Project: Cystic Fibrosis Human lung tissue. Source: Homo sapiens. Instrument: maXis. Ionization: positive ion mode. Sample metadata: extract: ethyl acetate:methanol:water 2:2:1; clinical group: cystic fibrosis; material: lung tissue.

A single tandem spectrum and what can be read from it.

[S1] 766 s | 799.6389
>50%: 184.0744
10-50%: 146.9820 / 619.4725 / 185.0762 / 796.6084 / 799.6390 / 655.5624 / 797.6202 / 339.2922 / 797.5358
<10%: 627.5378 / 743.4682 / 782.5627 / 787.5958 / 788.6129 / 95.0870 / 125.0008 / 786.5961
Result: A weak lead: PC O-38:3, C46H88NO7P, [M+H]+. What was isolated is the M+1 isotope of that ion.
